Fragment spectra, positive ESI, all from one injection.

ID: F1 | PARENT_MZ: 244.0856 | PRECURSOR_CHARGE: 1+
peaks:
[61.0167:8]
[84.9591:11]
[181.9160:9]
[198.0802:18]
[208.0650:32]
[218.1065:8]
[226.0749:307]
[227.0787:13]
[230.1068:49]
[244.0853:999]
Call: Reads as calcium adduct ion (CaC9H18NO4+). Confidence 0.59. Elutes at 7.2 min.

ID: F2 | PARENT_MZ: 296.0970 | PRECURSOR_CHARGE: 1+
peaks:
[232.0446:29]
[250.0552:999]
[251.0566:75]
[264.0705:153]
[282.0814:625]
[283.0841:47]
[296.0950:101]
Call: Losses from the precursor: CH4O to 264.0705, C2H6O to 250.0552. Elutes at 7.2 min.

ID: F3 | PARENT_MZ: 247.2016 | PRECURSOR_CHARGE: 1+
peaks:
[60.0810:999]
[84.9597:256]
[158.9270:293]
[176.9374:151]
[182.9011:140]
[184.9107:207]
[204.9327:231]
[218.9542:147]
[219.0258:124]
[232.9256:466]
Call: No confident match or formula. Elutes at 7.2 min.

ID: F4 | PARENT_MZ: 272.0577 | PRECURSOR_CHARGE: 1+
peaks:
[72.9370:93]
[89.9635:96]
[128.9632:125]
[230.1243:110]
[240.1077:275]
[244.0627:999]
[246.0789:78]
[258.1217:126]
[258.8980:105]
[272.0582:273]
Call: Reads as iron adduct ion (FeC10H18NO4+). Confidence 0.57. Elutes at 7.3 min.

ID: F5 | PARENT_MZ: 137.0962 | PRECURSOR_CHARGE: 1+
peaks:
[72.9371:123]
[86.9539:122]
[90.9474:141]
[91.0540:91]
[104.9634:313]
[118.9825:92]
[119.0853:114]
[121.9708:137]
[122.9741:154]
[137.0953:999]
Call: Ion formula probably C9H13O+. This spectrum alone may not be enough to confirm it. Elutes at 7.3 min.

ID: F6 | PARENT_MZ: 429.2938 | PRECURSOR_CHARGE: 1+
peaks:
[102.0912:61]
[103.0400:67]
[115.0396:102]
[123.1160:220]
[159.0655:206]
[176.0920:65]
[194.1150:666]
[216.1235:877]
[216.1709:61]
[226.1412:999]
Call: No annotation. Elutes at 7.3 min.

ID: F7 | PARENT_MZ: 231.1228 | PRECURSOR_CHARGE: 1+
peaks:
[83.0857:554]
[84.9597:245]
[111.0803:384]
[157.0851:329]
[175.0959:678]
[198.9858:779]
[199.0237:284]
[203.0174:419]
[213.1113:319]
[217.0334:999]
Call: Losses from the precursor: H2O to 213.1113. Elutes at 7.4 min.

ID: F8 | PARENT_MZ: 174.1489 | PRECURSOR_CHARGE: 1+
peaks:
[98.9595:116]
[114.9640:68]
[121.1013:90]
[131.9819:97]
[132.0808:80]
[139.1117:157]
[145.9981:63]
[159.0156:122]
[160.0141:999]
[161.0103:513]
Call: Ion formula probably C9H20NO2+. Much of the strong signal is not assigned to this ion. Elutes at 7.5 min.

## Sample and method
Organism or sample type: Mus musculus
MS platform: Q Exactive HF
Study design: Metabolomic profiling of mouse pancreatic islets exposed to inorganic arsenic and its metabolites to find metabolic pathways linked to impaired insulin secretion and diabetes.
Material: pancreatic islets
Dataset: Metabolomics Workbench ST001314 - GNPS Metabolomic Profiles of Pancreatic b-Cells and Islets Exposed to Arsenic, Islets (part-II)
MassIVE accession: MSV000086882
